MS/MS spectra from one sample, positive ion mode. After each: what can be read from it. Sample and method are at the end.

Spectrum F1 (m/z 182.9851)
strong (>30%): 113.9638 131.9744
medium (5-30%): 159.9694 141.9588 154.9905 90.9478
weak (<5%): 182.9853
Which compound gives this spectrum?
Likely inorganic or metal-containing ion. (p = 0.80). It comes off at 5.0 min.

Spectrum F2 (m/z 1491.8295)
strong (>30%): 115.0867 [C5H11N2O+] 226.1192 [C10H16N3O3+] 136.0760 [C8H10NO+] 84.0446 [C4H6NO+]
medium (5-30%): 86.0967 [C5H12N+] 102.0554 [C4H8NO2+] 124.1124 [C8H14N+] 198.1240 [C9H16N3O2+] 249.1598 [C14H21N2O2+] 243.1133 [C14H15N2O2+] 231.0987 169.1340 [C9H17N2O+] 389.1845 292.1292 [C14H18N3O4+] 247.1078 [C13H15N2O3+] 264.1359 181.0971 [C9H13N2O2+] 183.1136 [C9H15N2O2+]
Best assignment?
Ion C74H115N12O20+, likely [M+H]+ of C74H114N12O20; structure open. (p = 0.95). It comes off at 5.1 min.
Structure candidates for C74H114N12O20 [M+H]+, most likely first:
Plipastatin B 1, CCCCCCCCCCCCCC(O)CC(=O)NC(CCC(=O)O)C(=O)NC(CCCN)C(=O)NC1Cc2ccc(cc2)OC(=O)C(C(C)CC)NC(=O)C(Cc2ccc(O)cc2)NC(=O)C(CCC(N)=O)NC(=O)C2CCCN2C(=O)C(C(C)C)NC(=O)C(CCC(=O)O)NC(=O)C(C(C)O)NC1=O: 30%
SNA-60-367-8, CCCCCCCCCCCCCCC(O)CC(=O)NC(CCC(=O)O)C(=O)NC(CCCN)C(=O)NC1Cc2ccc(cc2)OC(=O)C(C(C)C)NC(=O)C(Cc2ccc(O)cc2)NC(=O)C(CCC(N)=O)NC(=O)C2CCCN2C(=O)C(C(C)C)NC(=O)C(CCC(=O)O)NC(=O)C(C(C)O)NC1=O: 9%
something else: 61%

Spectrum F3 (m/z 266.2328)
strong (>30%): 115.1119 [C7H15O+] 173.1538 [C10H21O2+ (C3H11NO2 lost)] 249.2062 [C13H29O4+ (NH3 lost)] 117.0912 [C6H13O2+]
medium (5-30%): 84.0808
weak (<5%): 218.0816 85.0837 101.0960 [C6H13O+] 97.1016 [C7H13+]
What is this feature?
Likely Tri(propylene glycol) butyl ether, CCCCOCC(C)OCC(C)OCC(C)O (C13H28O4, [M+NH4]+). (p = 0.71). It comes off at 4.0 min.
Structure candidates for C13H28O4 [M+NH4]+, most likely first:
Tri(propylene glycol) butyl ether, CCCCOCC(C)OCC(C)OCC(C)O: 71%
3-[3-(3-butoxypropoxy)propoxy]propan-1-ol, CCCCOCCCOCCCOCCCO: 8%
something else: 21%

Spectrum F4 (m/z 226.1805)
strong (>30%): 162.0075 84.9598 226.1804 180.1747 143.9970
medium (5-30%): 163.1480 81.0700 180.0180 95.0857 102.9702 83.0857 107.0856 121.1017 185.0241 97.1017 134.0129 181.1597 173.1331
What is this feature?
Best ion formula, uncertain: C13H24NO2+. Some main peaks are unassigned, so the spectrum may be mixed. It comes off at 3.7 min.

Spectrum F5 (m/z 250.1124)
strong (>30%): 182.0496 [C6H8N5S+ (C5H8 lost)] 250.1123 [precursor]
medium (5-30%): 194.0496 [C7H8N5S+ (C4H8 lost)]
Which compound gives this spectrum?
[M+H]+ of C11H15N5S; best candidate, uncertain: N-(3-methylbut-2-enyl)-2-methylsulfanyl-7H-purin-6-amine, CSc1nc(NCC=C(C)C)c2[nH]cnc2n1. (p = 0.61). It comes off at 3.6 min.
Structure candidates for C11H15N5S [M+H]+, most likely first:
N-(3-methylbut-2-enyl)-2-methylsulfanyl-7H-purin-6-amine, CSc1nc(NCC=C(C)C)c2[nH]cnc2n1: 61%
something else: 39%

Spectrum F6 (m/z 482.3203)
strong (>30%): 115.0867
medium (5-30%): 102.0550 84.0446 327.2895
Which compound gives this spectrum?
Fragments with one fitting formula: 115.0867 C5H11N2O+, 102.0550 C4H8NO2+, 84.0446 C4H6NO+. It comes off at 5.2 min.

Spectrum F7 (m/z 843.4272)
strong (>30%): 182.1179 [C10H16NO2+] 251.1438 [C18H19O+] 432.2549 [C28H34NO3+]
medium (5-30%): 223.1478 [C17H19+] 209.1329 [C16H17+] 145.1013 [C11H13+] 563.3481 [C34H47N2O5+] 136.1122 [C9H14N+] 147.1172 [C11H15+] 234.1126 [C13H16NO3+] 382.2368 [C24H32NO3+] 449.2785 119.0858 [C9H11+] 260.1284 [C15H18NO3+] 171.1168 [C13H15+] 157.1011 [C12H13+] 268.1700 [C18H22NO+] 143.0857 [C11H11+]
Which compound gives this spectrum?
Best ion formula, uncertain: C44H63N2O14+. (p = 0.67). It comes off at 4.4 min.

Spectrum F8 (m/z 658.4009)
strong (>30%): 299.2584 [C18H35O3+]
medium (5-30%): 317.2690 [C18H37O4+] 85.0286 [C4H5O2+] 95.0856 [C7H11+] 97.1013 [C7H13+] 81.0701 [C6H9+] 111.1170 [C8H15+] 109.1013 [C8H13+] 145.0496 [C6H9O4+] 83.0857 [C6H11+] 123.1170 [C9H15+]
weak (<5%): 137.1326 [C10H17+] 127.0391 [C6H7O3+] 225.2217 [C15H29O+] 243.2321 [C15H31O2+]
Identity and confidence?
Best ion formula, uncertain: C30H60NO14+. It comes off at 4.9 min.

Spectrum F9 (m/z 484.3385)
strong (>30%): 115.0867 [C5H11N2O+]
medium (5-30%): 102.0551 [C4H8NO2+] 84.0447 [C4H6NO+] 240.2324 [C15H30NO+] 370.2605 [C20H36NO5+] 342.2643 [C19H36NO4+] 167.9802
Annotation?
Ion C25H46N3O6+, likely [M+H]+ of C25H45N3O6; structure open. (p = 0.73). It comes off at 4.9 min.

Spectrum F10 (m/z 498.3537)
strong (>30%): 115.0867 [C5H11N2O+] 102.0551 [C4H8NO2+]
medium (5-30%): 84.0446 [C4H6NO+] 254.2482 [C16H32NO+] 384.2750 [C21H38NO5+] 356.2800 [C20H38NO4+]
What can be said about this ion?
Ion C26H48N3O6+, likely [M+H]+ of C26H47N3O6; structure open. (p = 0.80). It comes off at 5.0 min.

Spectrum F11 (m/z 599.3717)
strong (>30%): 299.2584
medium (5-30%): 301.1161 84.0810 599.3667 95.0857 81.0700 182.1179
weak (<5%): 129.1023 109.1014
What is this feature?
Fragments with one fitting formula: 95.0857 C7H11+, 84.0810 C5H10N+, 81.0700 C6H9+. Tentative formulas, best first: C34H51N2O7+, score 0.35. It comes off at 4.8 min.

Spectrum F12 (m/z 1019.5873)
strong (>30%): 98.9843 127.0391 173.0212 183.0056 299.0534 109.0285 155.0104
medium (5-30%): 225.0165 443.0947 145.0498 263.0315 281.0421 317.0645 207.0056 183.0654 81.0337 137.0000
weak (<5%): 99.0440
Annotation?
Fragments with one fitting formula: 127.0391 C6H7O3+, 109.0285 C6H5O2+, 81.0337 C5H5O+. It comes off at 5.3 min.

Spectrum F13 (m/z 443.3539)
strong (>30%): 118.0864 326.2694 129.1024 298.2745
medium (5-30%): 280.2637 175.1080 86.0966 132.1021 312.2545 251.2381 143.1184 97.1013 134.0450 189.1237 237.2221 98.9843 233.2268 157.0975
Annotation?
Fragments with one fitting formula: 157.0975 C7H13N2O2+, 143.1184 C7H15N2O+, 132.1021 C6H14NO2+, 129.1024 C6H13N2O+, 118.0864 C5H12NO2+, 97.1013 C7H13+, 86.0966 C5H12N+. It comes off at 5.4 min.

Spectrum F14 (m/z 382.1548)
strong (>30%): 250.1124 [C11H16N5S+] 182.0497 [C6H8N5S+] 382.1545 [precursor]
medium (5-30%): 194.0497 [C7H8N5S+]
What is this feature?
Likely CSc1nc(NCC=C(C)C)c2ncn(C3OC(CO)C(O)C3O)c2n1 (C16H23N5O4S, [M+H]+). (p = 0.77). It comes off at 3.7 min.
Structure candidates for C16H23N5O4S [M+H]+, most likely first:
CSc1nc(NCC=C(C)C)c2ncn(C3OC(CO)C(O)C3O)c2n1: 77%
something else: 23%

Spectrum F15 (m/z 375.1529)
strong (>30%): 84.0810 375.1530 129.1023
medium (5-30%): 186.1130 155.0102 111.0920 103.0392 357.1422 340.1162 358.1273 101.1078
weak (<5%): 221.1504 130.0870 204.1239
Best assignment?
Tentative formulas, best first: C17H24N2NaO6+, score 0.62. If right, neutral C17H24N2O6, [M+Na]+. If C17H24N2NaO6+: peaks explained: 358.1273 C17H21NNaO6+, 357.1422 C17H22N2NaO5+, 204.1239 C9H18NO4+, 186.1130 C9H16NO3+, 130.0870 C6H12NO2+, 129.1023 C6H13N2O+, 111.0920 C6H11N2+, 103.0392 C4H7O3+, 101.1078 C5H13N2+, 84.0810 C5H10N+. It comes off at 4.8 min.

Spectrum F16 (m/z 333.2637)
strong (>30%): 279.2322 [C18H31O2+ (3 H2O lost)] 81.0701 [C6H9+] 95.0856 [C7H11+] 109.1013 [C8H13+]
medium (5-30%): 113.0961 [C7H13O+] 135.1168 [C10H15+] 123.1169 [C9H15+] 85.1013 [C6H13+] 127.1118 [C8H15O+] 121.1013 [C9H13+] 133.1012 [C10H13+] 187.1331 [C10H19O3+] 93.0700 [C7H9+] 85.0650 [C5H9O+] 261.2219 [C18H29O+ (H8O4 lost)] 147.1170 [C11H15+] 139.1118 [C9H15O+] 107.0857 [C8H11+]
Which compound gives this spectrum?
Ion C18H37O5+, likely [M+H]+ of C18H36O5; structure open. Likely class: Fatty Acyls. (p = 1.00). It comes off at 4.4 min.
Structure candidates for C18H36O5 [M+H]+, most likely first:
9,11,12-trihydroxyoctadecanoic acid, CCCCCCC(O)C(O)CC(O)CCCCCCCC(=O)O: 9%
10,11,12-trihydroxyoctadecanoic acid, CCCCCCC(O)C(O)C(O)CCCCCCCCC(=O)O: 6%
9,10,12-trihydroxyoctadecanoic acid, CCCCCCC(O)CC(O)C(O)CCCCCCCC(=O)O: 5%
something else: 80%

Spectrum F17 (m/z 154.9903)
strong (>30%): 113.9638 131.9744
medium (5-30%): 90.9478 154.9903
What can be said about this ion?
Likely iron adduct ion: FeC4H7N2O+. (p = 0.92). It comes off at 4.9 min.

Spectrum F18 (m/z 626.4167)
strong (>30%): 182.1179 [C10H16NO2+] 251.1435 [C18H19O+] 432.2527 [C25H36O6+•] 145.1014 [C11H13+]
medium (5-30%): 223.1483 [C17H19+] 226.0823 [C9H12N3O4+] 136.1123 [C9H14N+] 164.1072 [C10H14NO+] 268.0923 [C11H14N3O5+] 143.0859 [C11H11+] 157.1016 [C12H13+] 209.1333 [C16H17+] 234.1127 [C13H16NO3+] 94.0652 [C6H8N+] 449.2787 [C28H37N2O3+] 131.0856 [C10H11+] 105.0700 [C8H9+] 119.0859 [C9H11+]
What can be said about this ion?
Best ion formula, uncertain: C36H56N3O6+. (p = 0.81). It comes off at 4.7 min.

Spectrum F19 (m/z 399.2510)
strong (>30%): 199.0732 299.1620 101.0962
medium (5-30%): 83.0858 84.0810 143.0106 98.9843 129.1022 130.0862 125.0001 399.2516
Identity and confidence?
Fragments with one fitting formula: 101.0962 C6H13O+, 84.0810 C5H10N+, 83.0858 C6H11+. It comes off at 5.3 min.

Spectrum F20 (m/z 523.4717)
strong (>30%): 523.4724 [precursor] 95.0856 [C7H11+] 81.0701 [C6H9+]
medium (5-30%): 109.1013 [C8H13+] 83.0857 [C6H11+] 97.1013 [C7H13+] 85.1013 [C6H13+] 123.1169 [C9H15+] 111.1170 [C8H15+] 137.1326 [C10H17+]
weak (<5%): 151.1484 [C11H19+] 125.1326 [C9H17+] 207.2111 [C15H27+] 225.2214 [C15H29O+]
What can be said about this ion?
Best ion formula, uncertain: C33H63O4+. (p = 0.66). It comes off at 5.3 min.

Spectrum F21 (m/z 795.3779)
strong (>30%): 98.9843 [H4O4P+] 127.0390 [C6H7O3+] 299.2590 [C18H35O3+] 173.0213 [C3H10O6P+] 183.0054 [C4H8O6P+] 109.0285 [C6H5O2+] 155.0104 [C3H8O5P+]
medium (5-30%): 299.0538 [C9H16O9P+] 263.0324 [C9H12O7P+] 145.0498 [C6H9O4+] 443.0939 281.0423 [C9H14O8P+] 225.0167 [C6H10O7P+] 317.0641 [C9H18O10P+] 207.0049 [C6H8O6P+]
weak (<5%): 99.0444 [C5H7O2+] 81.0336 [C5H5O+] 256.2196
What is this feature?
Best ion formula, uncertain: C33H64O19P+. (p = 0.54). It comes off at 4.5 min.

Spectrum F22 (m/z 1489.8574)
strong (>30%): 115.0868 [C5H11N2O+] 226.1190 [C10H16N3O3+] 136.0757 [C8H10NO+] 86.0967 [C5H12N+] 84.0446 [C4H6NO+]
medium (5-30%): 249.1604 [C14H21N2O2+] 102.0552 [C4H8NO2+] 198.1241 [C9H16N3O2+] 124.1124 [C8H14N+] 247.1087 [C13H15N2O3+] 101.0713 [C4H9N2O+] 264.1341 [C13H18N3O3+] 389.1804 169.1346 [C9H17N2O+] 208.1084 [C10H14N3O2+] 243.1136 [C14H15N2O2+] 231.0979 [C9H15N2O5+] 126.0914 [C7H12NO+]
Which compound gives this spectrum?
Tentatively SNA-60-367-23, CCC(C)C1NC(=O)C(Cc2ccc(O)cc2)NC(=O)C(CCC(N)=O)NC(=O)C2CCCN2C(=O)C(C(C)C)NC(=O)C(CCC(=O)O)NC(=O)C(C(C)O)NC(=O)C(NC(=O)C(CCCN)NC(=O)C(CCC(=O)O)NC(=O)CCCCCCCCCCCCCC(C)C)Cc2ccc(cc2)OC1=O or a related isomer (C75H116N12O19, [M+H]+). (p = 0.52). It comes off at 5.4 min.
Structure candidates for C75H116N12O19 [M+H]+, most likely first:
SNA-60-367-23, CCC(C)C1NC(=O)C(Cc2ccc(O)cc2)NC(=O)C(CCC(N)=O)NC(=O)C2CCCN2C(=O)C(C(C)C)NC(=O)C(CCC(=O)O)NC(=O)C(C(C)O)NC(=O)C(NC(=O)C(CCCN)NC(=O)C(CCC(=O)O)NC(=O)CCCCCCCCCCCCCC(C)C)Cc2ccc(cc2)OC1=O: 16%
SNA-60-367-21, CCC(C)CCCCCCCCCCCCC(=O)NC(CCC(=O)O)C(=O)NC(CCCN)C(=O)NC1Cc2ccc(cc2)OC(=O)C(C(C)CC)NC(=O)C(Cc2ccc(O)cc2)NC(=O)C(CCC(N)=O)NC(=O)C2CCCN2C(=O)C(C(C)C)NC(=O)C(CCC(=O)O)NC(=O)C(C(C)O)NC1=O: 7%
something else: 77%

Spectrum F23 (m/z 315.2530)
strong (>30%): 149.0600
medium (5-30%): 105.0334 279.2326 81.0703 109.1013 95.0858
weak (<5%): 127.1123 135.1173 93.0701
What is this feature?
Composition C18H35O4+; not identified further. It comes off at 4.4 min.

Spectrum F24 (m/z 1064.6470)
strong (>30%): 98.9844 [H4O4P+] 127.0391 [C6H7O3+] 173.0213 [C3H10O6P+] 183.0057 [C4H8O6P+] 299.0537 [C9H16O9P+] 109.0287 [C6H5O2+]
medium (5-30%): 225.0169 [C6H10O7P+] 281.0428 [C9H14O8P+] 443.0981 155.0103 [C3H8O5P+] 317.0616 145.0499 [C6H9O4+] 91.9042 263.0318 [C9H12O7P+] 207.0056 [C6H8O6P+] 137.0000 [C3H6O4P+] 81.0338 [C5H5O+] 1028.1315
Identity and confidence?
Best ion formula, uncertain: C50H99NO20P+. This ion alone may not settle the call. (p = 0.58). It comes off at 5.4 min.

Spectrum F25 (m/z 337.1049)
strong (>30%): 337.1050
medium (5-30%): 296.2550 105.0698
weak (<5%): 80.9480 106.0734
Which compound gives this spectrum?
Composition C18H18NaO5+; not identified further. This scan alone may not settle the call. It comes off at 4.6 min.

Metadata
Source: Bacillus subtilis
Mass spectrometer: Q Exactive
Preparation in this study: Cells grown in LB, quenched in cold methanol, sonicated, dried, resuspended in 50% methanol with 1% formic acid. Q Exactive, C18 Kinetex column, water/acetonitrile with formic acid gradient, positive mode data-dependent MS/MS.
Title: Bacillus-Fungus interaction IV
Tags: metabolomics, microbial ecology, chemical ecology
